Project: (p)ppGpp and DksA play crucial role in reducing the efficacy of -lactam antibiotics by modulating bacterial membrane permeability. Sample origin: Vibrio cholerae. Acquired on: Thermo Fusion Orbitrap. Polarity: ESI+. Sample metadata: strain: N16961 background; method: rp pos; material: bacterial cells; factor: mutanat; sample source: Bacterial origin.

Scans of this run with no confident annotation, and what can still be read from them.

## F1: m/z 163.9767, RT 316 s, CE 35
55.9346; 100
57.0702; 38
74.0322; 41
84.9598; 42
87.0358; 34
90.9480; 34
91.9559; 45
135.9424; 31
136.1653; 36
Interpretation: Reads as inorganic or metal-containing ion.

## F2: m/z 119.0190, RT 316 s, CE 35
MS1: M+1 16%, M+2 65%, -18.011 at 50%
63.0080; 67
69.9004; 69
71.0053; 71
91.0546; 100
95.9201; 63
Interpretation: Probably not a sample metabolite as such: magnesium adduct ion, MgC2H7O4+. A better scan would help confirm this.

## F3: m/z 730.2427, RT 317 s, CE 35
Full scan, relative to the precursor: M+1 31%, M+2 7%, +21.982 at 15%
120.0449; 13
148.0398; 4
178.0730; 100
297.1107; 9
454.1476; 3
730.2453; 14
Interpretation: C30H36N9O13+; most likely C30H35N9O13 as [M+H]+. No structure assigned. Likely class: Carboxylic acids and derivatives.
Peak assignments: 730.2453 = C30H36N9O13+ (precursor); 297.1107 = C14H13N6O2+; 178.0730 = C7H8N5O+; 148.0398 = C8H6NO2+; 120.0449 = C7H6NO+

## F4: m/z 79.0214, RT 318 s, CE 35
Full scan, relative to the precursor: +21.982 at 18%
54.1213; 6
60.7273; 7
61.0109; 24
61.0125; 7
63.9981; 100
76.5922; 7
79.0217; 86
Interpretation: C2H7OS+; most likely C2H6OS as [M+H]+. No structure assigned.
Peak assignments: 79.0217 = C2H7OS+ (precursor); 61.0109 = C2H5S+ (loss of H2O)
Structure candidates for C2H6OS [M+H]+, most likely first: Dimethyl sulfoxide, C[S+](C)[O-] (0.38); 2-Mercaptoethanol, OCCS (0.09); 1-sulfanylethanol, CC(O)S (0.06); not listed (0.47)

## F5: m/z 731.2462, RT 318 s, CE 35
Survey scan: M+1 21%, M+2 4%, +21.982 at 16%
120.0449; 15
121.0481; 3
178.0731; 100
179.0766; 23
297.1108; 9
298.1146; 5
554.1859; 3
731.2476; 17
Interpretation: Best ion formula, uncertain: C30H36N9O13+. Likely class: Carboxylic acids and derivatives. The selected precursor is its M+1 isotope peak.

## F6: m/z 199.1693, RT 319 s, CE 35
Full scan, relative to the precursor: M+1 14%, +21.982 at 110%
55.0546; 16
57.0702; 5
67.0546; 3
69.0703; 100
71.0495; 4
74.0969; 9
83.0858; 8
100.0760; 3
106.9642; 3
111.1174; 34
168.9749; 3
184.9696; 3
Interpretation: C12H23O2+; most likely C12H22O2 as [M+H]+. No structure assigned.
Peak assignments: 111.1174 = C8H15+ (loss of C4H8O2); 83.0858 = C6H11+ (loss of C6H12O2); 69.0703 = C5H9+ (loss of C7H14O2); 57.0702 = C4H9+ (loss of C8H14O2); 55.0546 = C4H7+ (loss of C8H16O2)

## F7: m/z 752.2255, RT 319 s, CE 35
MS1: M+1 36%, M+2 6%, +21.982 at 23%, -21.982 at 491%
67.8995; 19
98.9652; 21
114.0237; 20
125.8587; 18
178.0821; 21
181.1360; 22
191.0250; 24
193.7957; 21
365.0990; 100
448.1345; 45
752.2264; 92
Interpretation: Best ion formula, uncertain: C30H35N9NaO13+. Likely class: Carboxylic acids and derivatives. Another ion of the same compound would help confirm this.

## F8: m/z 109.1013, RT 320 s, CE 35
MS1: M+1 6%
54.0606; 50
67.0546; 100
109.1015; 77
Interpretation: Ion formula C8H13+; adduct and structure open. A better scan would help confirm this.
Peak assignments: 109.1015 = C8H13+ (precursor); 67.0546 = C5H7+ (loss of C3H6)

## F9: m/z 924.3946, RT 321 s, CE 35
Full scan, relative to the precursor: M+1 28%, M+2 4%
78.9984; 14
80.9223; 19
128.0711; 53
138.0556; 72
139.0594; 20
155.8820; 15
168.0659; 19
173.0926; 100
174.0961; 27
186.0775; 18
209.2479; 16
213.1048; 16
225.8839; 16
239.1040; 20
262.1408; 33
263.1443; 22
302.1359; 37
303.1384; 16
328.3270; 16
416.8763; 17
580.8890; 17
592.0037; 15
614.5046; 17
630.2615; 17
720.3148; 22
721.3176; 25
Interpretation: [M+H]+ of C37H59N7O20; a weak lead is (NAG)(anNAM)-AemA, CC(=O)NC1C(OC2C3COC(O3)C(NC(C)=O)C2OC(C)C(=O)NC(C)C(=O)NC(CCC(=O)NC(CCCC(N)C(=O)O)C(=O)NC(C)C(=O)O)C(=O)O)OC(CO)C(O)C1O or something close to it. The selected precursor is its M+2 isotope peak.

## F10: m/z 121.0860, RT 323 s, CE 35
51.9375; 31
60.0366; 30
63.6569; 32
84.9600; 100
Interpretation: Best ion formula, uncertain: C5H13O3+. Some main peaks are unassigned, so the spectrum may be mixed. The spectrum may be mixed.

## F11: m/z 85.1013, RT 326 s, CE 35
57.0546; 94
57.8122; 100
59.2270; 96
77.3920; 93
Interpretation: Best ion formula, uncertain: C6H13+. May be an in-source fragment. Some main peaks are unassigned, so the spectrum may be mixed. The spectrum may be mixed.

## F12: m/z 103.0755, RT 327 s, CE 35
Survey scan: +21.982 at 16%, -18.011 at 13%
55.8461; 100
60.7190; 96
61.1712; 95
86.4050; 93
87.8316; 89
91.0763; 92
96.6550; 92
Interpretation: Best ion formula, uncertain: C5H11O2+. A better scan would help confirm this. Some main peaks are unassigned, so the spectrum may be mixed.

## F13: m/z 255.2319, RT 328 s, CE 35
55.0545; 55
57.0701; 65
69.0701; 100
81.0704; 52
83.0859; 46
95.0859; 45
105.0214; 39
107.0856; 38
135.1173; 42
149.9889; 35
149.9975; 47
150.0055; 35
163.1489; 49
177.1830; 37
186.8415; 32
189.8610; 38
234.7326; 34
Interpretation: C16H31O2+; most likely C16H30O2 as [M+H]+. No structure assigned. The spectrum may be mixed.
Peak assignments: 135.1173 = C10H15+ (loss of C6H16O2); 107.0856 = C8H11+ (loss of C8H20O2); 95.0859 = C7H11+ (loss of C9H20O2); 83.0859 = C6H11+ (loss of C10H20O2); 81.0704 = C6H9+ (loss of C10H22O2); 69.0701 = C5H9+ (loss of C11H22O2); 57.0701 = C4H9+ (loss of C12H22O2); 55.0545 = C4H7+

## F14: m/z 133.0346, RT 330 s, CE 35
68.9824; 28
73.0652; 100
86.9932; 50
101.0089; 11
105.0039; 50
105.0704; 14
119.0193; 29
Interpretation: Probably not a sample metabolite as such: magnesium adduct ion, MgC3H9O4+. The spectrum may be mixed.

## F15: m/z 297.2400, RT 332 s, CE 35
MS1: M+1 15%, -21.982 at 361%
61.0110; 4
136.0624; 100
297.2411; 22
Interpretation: Ion formula C16H34NaO3+; adduct and structure open. Another ion of the same compound would help confirm this. Some main peaks are unassigned, so the spectrum may be mixed.
